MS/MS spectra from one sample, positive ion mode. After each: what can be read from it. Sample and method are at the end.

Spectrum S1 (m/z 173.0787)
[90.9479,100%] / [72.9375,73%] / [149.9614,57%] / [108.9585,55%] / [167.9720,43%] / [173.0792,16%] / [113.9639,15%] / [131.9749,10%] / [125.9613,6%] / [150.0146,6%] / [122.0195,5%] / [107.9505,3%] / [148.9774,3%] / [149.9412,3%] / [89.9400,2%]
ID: Tentative composition C6H14NaO4+. This spectrum alone may not be enough to confirm it. Some main peaks are unassigned, so the spectrum may be mixed. It comes off at 119 s.

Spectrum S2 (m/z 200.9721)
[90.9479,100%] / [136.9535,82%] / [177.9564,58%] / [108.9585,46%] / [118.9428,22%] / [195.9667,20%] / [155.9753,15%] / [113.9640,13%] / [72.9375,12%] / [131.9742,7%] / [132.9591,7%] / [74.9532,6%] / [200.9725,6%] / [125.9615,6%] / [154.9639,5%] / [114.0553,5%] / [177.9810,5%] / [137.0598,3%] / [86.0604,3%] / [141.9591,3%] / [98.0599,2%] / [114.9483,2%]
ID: Reads as inorganic or metal-containing ion. It comes off at 138 s.

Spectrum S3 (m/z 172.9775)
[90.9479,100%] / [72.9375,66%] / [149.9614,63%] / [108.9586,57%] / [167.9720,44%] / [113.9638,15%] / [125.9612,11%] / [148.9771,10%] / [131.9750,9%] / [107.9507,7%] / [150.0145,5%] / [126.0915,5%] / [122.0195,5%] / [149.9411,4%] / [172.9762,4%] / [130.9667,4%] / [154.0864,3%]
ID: Reads as inorganic or metal-containing ion. It comes off at 432 s.

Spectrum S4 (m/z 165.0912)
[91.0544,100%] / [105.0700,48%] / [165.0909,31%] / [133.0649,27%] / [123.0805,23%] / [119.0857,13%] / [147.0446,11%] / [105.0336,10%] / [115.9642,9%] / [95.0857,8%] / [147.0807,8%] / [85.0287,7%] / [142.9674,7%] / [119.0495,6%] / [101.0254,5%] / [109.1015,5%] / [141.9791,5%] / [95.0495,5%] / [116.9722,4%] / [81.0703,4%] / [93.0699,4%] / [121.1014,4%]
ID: Precursor loses CH4O to 133.0649, C2H2O to 123.0805, CH2O2 to 119.0857, C2H4O2 to 105.0700. C10H13O2+; most likely C10H12O2 as [M+H]+. No structure assigned. It comes off at 535 s.
Possible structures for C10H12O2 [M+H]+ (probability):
  Methyl 3-phenylpropionate, COC(=O)CCc1ccccc1 (27%)
  none of these (73%)

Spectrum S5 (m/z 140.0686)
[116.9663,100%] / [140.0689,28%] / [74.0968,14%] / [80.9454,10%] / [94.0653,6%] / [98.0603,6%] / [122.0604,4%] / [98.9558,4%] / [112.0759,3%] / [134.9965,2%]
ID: Reads as inorganic or metal-containing ion. This scan alone may not settle the call. It comes off at 199 s.

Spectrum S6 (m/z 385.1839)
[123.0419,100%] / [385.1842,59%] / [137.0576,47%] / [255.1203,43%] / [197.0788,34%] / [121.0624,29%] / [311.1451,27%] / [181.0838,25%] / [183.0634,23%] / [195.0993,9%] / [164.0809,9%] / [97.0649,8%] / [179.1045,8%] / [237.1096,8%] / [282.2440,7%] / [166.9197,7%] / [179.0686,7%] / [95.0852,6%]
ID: Tentative composition C17H30NaO8+. It comes off at 575 s.

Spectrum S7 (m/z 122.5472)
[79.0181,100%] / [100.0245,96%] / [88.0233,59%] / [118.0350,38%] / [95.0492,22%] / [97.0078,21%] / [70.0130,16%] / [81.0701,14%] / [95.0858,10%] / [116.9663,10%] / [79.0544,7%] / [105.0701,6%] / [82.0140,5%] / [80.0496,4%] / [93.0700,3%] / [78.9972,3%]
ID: No confident formula. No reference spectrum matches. It comes off at 490 s.

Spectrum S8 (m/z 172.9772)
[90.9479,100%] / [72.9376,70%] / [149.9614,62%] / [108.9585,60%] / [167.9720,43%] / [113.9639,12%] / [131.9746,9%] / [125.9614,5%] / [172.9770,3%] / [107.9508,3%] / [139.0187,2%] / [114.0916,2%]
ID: Reads as inorganic or metal-containing ion. It comes off at 183 s.

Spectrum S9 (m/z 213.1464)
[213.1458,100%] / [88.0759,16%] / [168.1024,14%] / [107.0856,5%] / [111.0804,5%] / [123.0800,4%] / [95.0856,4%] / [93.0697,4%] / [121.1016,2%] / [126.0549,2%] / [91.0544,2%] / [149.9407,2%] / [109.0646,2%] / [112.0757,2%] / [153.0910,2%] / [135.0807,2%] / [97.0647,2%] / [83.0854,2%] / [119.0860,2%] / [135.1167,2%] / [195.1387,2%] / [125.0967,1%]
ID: Fragments with one fitting formula: 135.1167 C10H15+, 93.0697 C7H9+, 83.0854 C6H11+. No confident formula. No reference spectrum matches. It comes off at 564 s.

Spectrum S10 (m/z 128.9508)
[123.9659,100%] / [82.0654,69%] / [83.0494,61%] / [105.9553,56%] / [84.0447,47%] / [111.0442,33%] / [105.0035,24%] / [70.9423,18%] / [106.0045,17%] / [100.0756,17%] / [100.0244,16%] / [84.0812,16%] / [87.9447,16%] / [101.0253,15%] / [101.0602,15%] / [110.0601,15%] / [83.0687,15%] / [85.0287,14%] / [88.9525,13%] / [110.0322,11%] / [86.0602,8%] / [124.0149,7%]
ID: No confident formula. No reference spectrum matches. It comes off at 413 s.

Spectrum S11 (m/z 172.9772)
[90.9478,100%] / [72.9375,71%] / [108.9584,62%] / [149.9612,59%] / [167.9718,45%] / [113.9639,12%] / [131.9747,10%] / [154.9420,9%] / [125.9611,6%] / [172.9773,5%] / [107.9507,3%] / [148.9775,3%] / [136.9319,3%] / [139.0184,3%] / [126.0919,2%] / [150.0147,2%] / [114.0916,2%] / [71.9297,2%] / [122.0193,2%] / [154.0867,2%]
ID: Reads as inorganic or metal-containing ion. It comes off at 271 s.

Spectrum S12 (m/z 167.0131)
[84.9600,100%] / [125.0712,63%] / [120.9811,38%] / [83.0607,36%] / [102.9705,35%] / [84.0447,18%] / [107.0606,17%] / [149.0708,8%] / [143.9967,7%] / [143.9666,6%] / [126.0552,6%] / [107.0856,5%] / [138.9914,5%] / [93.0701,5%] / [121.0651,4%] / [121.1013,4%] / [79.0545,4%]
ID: Reads as inorganic or metal-containing ion. This scan alone may not settle the call. It comes off at 123 s.

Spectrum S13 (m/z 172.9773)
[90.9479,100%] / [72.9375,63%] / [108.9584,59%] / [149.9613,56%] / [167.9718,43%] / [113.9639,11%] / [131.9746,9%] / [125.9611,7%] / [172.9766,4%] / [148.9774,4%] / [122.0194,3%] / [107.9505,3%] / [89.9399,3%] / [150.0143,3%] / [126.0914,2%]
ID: Reads as inorganic or metal-containing ion. It comes off at 375 s.

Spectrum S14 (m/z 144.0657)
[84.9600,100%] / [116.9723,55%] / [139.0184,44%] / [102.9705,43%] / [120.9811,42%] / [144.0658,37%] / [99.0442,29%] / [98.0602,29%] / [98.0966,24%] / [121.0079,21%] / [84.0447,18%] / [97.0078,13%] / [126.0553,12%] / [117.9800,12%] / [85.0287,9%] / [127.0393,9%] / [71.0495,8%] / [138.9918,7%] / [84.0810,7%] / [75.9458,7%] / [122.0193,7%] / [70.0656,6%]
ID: Precursor loses H2O to 126.0553, CH3NO to 99.0442, CH2O2 to 98.0602, C2H4O2 to 84.0447. Composition C6H10NO3+; not identified further. This scan alone may not settle the call. Some main peaks are unassigned, so the spectrum may be mixed. It comes off at 158 s.

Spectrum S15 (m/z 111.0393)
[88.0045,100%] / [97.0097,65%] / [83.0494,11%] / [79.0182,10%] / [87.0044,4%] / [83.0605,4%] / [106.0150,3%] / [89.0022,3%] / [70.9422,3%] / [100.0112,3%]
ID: No confident formula. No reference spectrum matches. It comes off at 118 s.

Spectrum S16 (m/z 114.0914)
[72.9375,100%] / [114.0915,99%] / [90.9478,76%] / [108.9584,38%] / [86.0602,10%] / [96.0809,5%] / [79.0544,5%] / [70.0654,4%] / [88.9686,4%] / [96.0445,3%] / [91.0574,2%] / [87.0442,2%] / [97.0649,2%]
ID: Assigned ions: 96.0809 C6H10N+, 86.0602 C4H8NO+, 79.0544 C6H7+. Tentative composition C6H12NO+. Some main peaks are unassigned, so the spectrum may be mixed. It comes off at 284 s.

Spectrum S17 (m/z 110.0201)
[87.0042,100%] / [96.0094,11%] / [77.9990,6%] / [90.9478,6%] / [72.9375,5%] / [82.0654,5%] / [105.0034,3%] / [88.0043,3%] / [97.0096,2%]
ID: Probably not a sample metabolite as such: magnesium adduct ion, MgC2H4N3O+. It comes off at 103 s.

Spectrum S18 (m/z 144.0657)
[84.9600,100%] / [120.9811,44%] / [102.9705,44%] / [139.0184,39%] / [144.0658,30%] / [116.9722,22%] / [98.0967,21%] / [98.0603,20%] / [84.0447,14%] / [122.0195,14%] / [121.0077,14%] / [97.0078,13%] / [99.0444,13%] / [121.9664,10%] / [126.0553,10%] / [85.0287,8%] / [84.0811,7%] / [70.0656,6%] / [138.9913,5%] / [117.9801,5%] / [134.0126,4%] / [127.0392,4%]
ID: Precursor loses CH3NO to 99.0444, CH2O2 to 98.0603, C2H4O2 to 84.0447. Composition C6H10NO3+; not identified further. This scan alone may not settle the call. Some main peaks are unassigned, so the spectrum may be mixed. It comes off at 129 s.

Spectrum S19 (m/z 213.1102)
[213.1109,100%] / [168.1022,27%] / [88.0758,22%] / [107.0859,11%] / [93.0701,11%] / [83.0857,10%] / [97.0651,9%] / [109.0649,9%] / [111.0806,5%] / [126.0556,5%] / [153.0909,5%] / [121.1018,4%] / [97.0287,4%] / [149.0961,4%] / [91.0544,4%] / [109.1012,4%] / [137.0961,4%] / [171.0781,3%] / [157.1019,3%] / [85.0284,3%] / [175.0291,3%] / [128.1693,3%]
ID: Tentative composition C9H18NaO4+. Possibly formed in the source. It comes off at 552 s.

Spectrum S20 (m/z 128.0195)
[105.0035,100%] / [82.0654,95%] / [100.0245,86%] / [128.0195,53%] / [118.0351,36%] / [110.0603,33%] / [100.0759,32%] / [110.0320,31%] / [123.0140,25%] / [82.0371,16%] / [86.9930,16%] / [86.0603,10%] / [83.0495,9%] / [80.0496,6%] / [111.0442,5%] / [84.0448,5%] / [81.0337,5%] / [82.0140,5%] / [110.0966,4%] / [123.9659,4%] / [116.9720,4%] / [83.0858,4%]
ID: Probably not a sample metabolite as such: magnesium adduct ion, MgC3H6NO3+. It comes off at 177 s.

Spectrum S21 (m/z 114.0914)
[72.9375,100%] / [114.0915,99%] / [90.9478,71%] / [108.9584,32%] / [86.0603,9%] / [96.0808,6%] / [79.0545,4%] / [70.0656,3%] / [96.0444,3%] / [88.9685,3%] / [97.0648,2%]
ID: Tentative composition C6H12NO+. Some main peaks are unassigned, so the spectrum may be mixed. It comes off at 226 s.

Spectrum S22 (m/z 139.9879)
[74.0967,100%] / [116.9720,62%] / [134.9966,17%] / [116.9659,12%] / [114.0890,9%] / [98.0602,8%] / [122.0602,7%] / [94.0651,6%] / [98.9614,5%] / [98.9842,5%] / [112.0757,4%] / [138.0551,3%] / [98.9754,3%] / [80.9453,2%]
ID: No confident formula. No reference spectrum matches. It comes off at 106 s.

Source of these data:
Mass spectrometer: Q Exactive
Run type: blank
Method: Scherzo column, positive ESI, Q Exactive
Title: Tomato Endophyte Positive Mode
Repository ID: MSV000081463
